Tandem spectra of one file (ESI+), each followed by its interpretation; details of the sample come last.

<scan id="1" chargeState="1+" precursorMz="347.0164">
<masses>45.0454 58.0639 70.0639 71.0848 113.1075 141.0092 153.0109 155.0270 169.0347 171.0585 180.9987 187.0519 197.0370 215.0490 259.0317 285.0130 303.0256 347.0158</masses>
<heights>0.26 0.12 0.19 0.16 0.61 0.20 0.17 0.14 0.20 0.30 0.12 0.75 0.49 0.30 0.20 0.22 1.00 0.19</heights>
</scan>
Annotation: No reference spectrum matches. No formula scored well. Mass differences fit CO2 to 303.0256. Low-mass fragments fit 113.1075 C6H13N2+, 71.0848 C5H11+. Elutes at 2795 s.

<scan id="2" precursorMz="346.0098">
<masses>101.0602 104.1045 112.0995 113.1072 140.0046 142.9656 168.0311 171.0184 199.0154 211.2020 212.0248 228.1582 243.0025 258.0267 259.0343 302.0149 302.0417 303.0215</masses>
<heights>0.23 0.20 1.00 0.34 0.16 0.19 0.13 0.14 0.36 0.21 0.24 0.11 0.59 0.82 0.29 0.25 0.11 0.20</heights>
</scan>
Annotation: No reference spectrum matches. No formula scored well. Low-mass fragments fit 113.1072 C6H13N2+, 101.0602 C5H9O2+. Elutes at 2807 s.

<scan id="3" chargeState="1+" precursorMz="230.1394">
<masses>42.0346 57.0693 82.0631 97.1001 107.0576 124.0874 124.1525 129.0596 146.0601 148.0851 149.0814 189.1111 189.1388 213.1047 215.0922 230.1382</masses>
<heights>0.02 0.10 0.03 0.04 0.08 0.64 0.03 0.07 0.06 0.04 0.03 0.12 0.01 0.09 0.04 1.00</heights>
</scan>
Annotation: Ion formula C12H16N5+; adduct and structure open. This scan alone may not settle the call. Elutes at 2815 s.
Peaks:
- 230.1382 C12H16N5+ precursor
- 149.0814 C7H9N4+ loss of C5H7N
- 124.0874 C6H10N3+
- 97.1001 C7H13+
- 57.0693 C4H9+

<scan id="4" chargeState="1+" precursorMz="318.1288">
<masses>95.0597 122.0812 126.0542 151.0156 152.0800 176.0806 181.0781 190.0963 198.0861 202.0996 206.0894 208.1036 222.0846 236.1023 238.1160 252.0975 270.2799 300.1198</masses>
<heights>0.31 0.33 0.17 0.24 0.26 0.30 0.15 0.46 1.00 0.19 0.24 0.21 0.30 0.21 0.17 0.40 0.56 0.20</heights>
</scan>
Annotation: Tentative composition C12H20N3O7+. This scan alone may not settle the call. Elutes at 2819 s.
Possible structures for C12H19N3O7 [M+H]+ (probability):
- 0.12 <small>D</small>-Fructose-<small>L</small>-histidine, O=C(O)C(Cc1cnc[nH]1)NCC(=O)C(O)C(O)C(O)CO
- 0.04 N-(1-Deoxy-1-fructosyl)histidine, O=C(O)C(Cc1c[nH]cn1)NCC1(O)OC(CO)C(O)C1O
- 0.84 other
Peaks:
- 300.1198 C12H18N3O6+ loss of H2O
- 252.0975 C11H14N3O4+ loss of CH6O3
- 236.1023 C11H14N3O3+ loss of CH6O4
- 198.0861 C8H12N3O3+
- 190.0963 C10H12N3O+
- 176.0806 C9H10N3O+
- 126.0542 C6H8NO2+
- 122.0812 C4H12NO3+
- 95.0597 C5H7N2+

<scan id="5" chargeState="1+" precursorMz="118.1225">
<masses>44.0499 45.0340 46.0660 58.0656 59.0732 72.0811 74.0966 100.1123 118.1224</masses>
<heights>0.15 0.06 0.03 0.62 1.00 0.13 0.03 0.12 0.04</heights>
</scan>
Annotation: [M+H]+ of C6H15NO, probably N,N-Diethylethanolamine, CCN(CC)CCO. Likely class: Organonitrogen compounds. Elutes at 2820 s.
Possible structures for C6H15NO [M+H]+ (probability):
- 0.80 N,N-Diethylethanolamine, CCN(CC)CCO
- 0.20 other
Peaks:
- 118.1224 C6H16NO+ precursor
- 100.1123 C6H14N+ loss of H2O
- 72.0811 C4H10N+ loss of C2H6O
- 58.0656 C3H8N+ loss of C3H8O
- 45.0340 C2H5O+ loss of C4H11N
- 44.0499 C2H6N+ loss of C4H10O

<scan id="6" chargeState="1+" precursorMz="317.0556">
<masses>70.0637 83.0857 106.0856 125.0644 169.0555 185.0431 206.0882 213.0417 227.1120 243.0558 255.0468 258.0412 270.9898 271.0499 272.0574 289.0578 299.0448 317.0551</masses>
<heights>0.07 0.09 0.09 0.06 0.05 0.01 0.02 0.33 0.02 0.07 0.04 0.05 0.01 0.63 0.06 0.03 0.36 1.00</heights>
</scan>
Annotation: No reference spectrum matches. Ranked ion formulas (unconfirmed): C10H13N4O6S+ 0.10. Mass differences fit H2O to 299.0448, CH2O2 to 271.0499, C2H2O3 to 243.0558. Low-mass fragments fit 106.0856 C4H12NO2+, 83.0857 C6H11+. Elutes at 2824 s.

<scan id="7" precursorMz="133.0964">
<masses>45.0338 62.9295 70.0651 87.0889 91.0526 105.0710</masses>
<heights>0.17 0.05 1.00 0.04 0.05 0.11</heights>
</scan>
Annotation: Likely formula C5H12N2O2 ([M+H]+, ion C5H13N2O2+). Elutes at 2824 s.
Possible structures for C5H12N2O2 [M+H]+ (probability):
- 0.22 Ornithine, NCCCC(N)C(=O)O
- 0.12 2-(1-aminoethylamino)propanoic acid, CC(N)NC(C)C(=O)O
- 0.03 2-(2-aminoethylamino)propanoic acid, CC(NCCN)C(=O)O
- 0.63 other
Peaks:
- 70.0651 C4H8N+ loss of CH5NO2
- 45.0338 C2H5O+ loss of C3H8N2O

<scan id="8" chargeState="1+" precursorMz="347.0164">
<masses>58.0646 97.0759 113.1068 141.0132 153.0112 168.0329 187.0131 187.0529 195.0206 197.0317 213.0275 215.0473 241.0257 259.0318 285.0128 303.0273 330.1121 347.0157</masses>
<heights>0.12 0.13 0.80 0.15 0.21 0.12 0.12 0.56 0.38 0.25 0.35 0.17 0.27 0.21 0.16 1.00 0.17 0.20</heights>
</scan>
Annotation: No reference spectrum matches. No formula scored well. Mass differences fit CO2 to 303.0273. Low-mass fragments fit 113.1068 C6H13N2+, 97.0759 C5H9N2+, 58.0646 C3H8N+. Elutes at 2828 s.

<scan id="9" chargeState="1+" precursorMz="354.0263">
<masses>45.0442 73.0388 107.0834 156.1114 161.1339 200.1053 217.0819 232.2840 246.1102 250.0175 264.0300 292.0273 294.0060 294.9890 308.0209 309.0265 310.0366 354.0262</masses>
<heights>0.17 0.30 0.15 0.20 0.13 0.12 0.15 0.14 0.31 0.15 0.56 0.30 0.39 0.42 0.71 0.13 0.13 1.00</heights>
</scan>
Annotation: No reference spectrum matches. No formula scored well. Mass differences fit CO2 to 310.0366, CH2O2 to 308.0209, C2H4O2 to 294.0060. Low-mass fragments fit 73.0388 C2H5N2O+. Elutes at 2830 s.

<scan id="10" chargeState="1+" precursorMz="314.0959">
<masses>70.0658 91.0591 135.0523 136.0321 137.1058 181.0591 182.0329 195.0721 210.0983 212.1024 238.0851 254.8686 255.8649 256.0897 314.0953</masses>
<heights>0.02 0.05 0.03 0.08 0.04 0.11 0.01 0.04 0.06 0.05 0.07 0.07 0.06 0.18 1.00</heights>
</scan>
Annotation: Tentative composition C10H17N3NaO7+. This scan alone may not settle the call. Elutes at 2831 s.
Peaks:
- 314.0953 C10H17N3NaO7+ precursor
- 256.0897 C8H15N3NaO5+ loss of C2H2O2
- 212.1024 C9H14N3O3+
- 210.0983 C7H16NO6+
- 181.0591 C6H10N2NaO3+
- 137.1058 C6H14N2Na+
- 135.0523 C5H8N2NaO+
- 70.0658 C4H8N+

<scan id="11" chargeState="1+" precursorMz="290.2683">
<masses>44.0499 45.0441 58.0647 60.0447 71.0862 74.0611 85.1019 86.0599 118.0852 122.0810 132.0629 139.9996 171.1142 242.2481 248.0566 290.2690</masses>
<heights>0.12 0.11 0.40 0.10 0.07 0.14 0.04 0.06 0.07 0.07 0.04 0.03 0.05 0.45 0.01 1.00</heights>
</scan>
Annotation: Tentatively N,N-bis(2-hydroxyethyl)dodecan-1-amine oxide, CCCCCCCCCCCC[N+]([O-])(CCO)CCO or a related isomer (C16H35NO3, [M+H]+). Elutes at 2833 s.
Possible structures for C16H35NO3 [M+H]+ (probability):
- 0.51 N,N-bis(2-hydroxyethyl)dodecan-1-amine oxide, CCCCCCCCCCCC[N+]([O-])(CCO)CCO
- 0.49 other
Peaks:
- 290.2690 C16H36NO3+ precursor
- 242.2481 C15H32NO+ loss of CH4O2
- 122.0810 C4H12NO3+
- 118.0852 C5H12NO2+
- 86.0599 C4H8NO+
- 85.1019 C6H13+
- 74.0611 C3H8NO+
- 71.0862 C5H11+
- 60.0447 C2H6NO+
- 58.0647 C3H8N+
- 44.0499 C2H6N+

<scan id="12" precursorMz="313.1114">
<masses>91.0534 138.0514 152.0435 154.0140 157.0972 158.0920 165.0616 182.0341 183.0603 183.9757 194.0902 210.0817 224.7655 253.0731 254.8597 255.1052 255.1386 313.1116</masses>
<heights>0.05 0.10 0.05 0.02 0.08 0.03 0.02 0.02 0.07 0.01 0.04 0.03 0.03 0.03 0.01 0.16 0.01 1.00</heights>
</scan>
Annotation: Tentative composition C10H18N4NaO6+. Elutes at 2835 s.
Possible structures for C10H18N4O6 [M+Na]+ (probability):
- 0.21 NC(=O)CN(CCN(CC(N)=O)CC(=O)O)CC(=O)O
- 0.79 other
Peaks:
- 313.1116 C10H18N4NaO6+ precursor
- 255.1052 C8H16N4NaO4+ loss of C2H2O2
- 194.0902 C7H13N3NaO2+
- 183.0603 C4H11N2O6+
- 158.0920 C6H12N3O2+
- 157.0972 C7H13N2O2+
- 154.0140 C6H4NO4+
- 152.0435 C4H7N3NaO2+
- 91.0534 C7H7+

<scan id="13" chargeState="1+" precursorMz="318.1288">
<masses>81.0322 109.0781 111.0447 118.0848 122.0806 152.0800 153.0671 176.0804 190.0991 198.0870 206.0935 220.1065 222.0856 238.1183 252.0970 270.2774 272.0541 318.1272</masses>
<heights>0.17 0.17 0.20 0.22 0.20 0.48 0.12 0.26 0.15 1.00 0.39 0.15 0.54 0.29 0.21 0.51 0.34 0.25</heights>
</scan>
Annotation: Likely formula C12H19N3O7 ([M+H]+, ion C12H20N3O7+). This scan alone may not settle the call. Elutes at 2853 s.
Peaks:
- 318.1272 C12H20N3O7+ precursor
- 252.0970 C11H14N3O4+ loss of CH6O3
- 238.1183 C11H16N3O3+ loss of CH4O4
- 220.1065 C11H14N3O2+ loss of CH6O5
- 206.0935 C10H12N3O2+
- 198.0870 C8H12N3O3+
- 122.0806 C4H12NO3+
- 111.0447 C6H7O2+
- 81.0322 C3H3N3+•

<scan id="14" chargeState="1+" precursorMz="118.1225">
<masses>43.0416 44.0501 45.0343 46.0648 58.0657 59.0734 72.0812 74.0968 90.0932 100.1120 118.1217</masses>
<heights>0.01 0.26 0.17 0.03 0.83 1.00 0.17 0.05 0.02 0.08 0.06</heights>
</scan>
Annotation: [M+H]+ of C6H15NO, probably N,N-Diethylethanolamine, CCN(CC)CCO. Elutes at 2857 s.
Possible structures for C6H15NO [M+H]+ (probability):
- 0.80 N,N-Diethylethanolamine, CCN(CC)CCO
- 0.20 other
Peaks:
- 118.1217 C6H16NO+ precursor
- 100.1120 C6H14N+ loss of H2O
- 74.0968 C4H12N+ loss of C2H4O
- 72.0812 C4H10N+ loss of C2H6O
- 58.0657 C3H8N+ loss of C3H8O
- 45.0343 C2H5O+ loss of C4H11N
- 44.0501 C2H6N+ loss of C4H10O

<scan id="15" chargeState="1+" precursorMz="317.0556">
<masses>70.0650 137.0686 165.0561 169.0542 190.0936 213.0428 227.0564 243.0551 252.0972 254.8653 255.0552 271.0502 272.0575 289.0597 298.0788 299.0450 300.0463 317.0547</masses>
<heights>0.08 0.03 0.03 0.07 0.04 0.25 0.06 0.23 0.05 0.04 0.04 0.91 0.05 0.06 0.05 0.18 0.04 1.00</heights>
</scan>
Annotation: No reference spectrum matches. Ranked ion formulas (unconfirmed): C10H13N4O6S+ 0.17. Mass differences fit H2O to 299.0450, CH2O2 to 271.0502, C2H2O3 to 243.0551. Low-mass fragments fit 70.0650 C4H8N+. Elutes at 2861 s.

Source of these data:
Sample origin: Homo sapiens
Acquired on: 6545 Q-TOF LC/MS
Sample: dose: 20 uL injection
Data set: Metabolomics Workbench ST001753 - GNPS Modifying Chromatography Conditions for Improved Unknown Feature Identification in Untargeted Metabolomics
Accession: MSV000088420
